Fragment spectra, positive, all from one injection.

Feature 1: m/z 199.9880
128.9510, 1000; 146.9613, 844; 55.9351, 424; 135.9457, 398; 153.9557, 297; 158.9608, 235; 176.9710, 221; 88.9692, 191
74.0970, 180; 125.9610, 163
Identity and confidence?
Reads as inorganic or metal-containing ion. Retention time: 3.7 min.

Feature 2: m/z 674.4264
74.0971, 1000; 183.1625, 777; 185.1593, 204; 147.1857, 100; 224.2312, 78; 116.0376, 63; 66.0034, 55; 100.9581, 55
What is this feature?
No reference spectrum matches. Ranked ion formulas (unconfirmed): C38H60NO9+, score 0.30. Retention time: 3.7 min.

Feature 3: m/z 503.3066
89.0602, 1000 C4H9O2+; 133.0864, 347 C6H13O3+; 74.0971, 125; 224.2206, 90; 87.0444, 75 C4H7O2+; 422.8813, 63; 310.1128, 59; 372.4561, 54
229.2695, 50; 89.9418, 49
Identity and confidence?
[M+H]+ of C22H46O12; best candidate, uncertain: undecaethylene glycol, OCCOCCOCCOCCOCCOCCOCCOCCOCCOCCOCCO. Another ion of the same compound would help confirm this. Retention time: 3.9 min.

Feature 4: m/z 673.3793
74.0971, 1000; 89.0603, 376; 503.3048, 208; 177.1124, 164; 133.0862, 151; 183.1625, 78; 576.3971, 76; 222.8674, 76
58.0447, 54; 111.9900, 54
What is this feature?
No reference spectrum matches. Formula: undetermined. Retention time: 3.9 min.

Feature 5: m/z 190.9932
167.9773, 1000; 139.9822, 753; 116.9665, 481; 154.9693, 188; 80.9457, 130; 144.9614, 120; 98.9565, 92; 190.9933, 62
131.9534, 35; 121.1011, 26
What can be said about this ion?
Reads as inorganic or metal-containing ion. Retention time: 3.9 min.

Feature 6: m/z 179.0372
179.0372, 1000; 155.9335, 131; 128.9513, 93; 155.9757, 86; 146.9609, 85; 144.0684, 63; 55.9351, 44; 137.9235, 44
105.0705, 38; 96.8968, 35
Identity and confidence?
Reads as inorganic or metal-containing ion. Retention time: 3.9 min.

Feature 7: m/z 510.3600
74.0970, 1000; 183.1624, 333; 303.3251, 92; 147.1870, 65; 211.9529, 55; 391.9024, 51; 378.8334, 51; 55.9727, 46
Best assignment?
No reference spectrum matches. Ranked ion formulas (unconfirmed): C29H52NO4S+, score 0.19. Retention time: 4.0 min.

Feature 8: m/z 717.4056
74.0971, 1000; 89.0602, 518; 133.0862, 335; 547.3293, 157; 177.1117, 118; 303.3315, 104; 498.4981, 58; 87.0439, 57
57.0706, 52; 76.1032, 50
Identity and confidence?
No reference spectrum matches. Formula: undetermined. Retention time: 4.1 min.

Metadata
Acquired on: Q Exactive HF
Run details: run type: blank; method: LC-MS/MS positive mode, Q Exactive HF
Data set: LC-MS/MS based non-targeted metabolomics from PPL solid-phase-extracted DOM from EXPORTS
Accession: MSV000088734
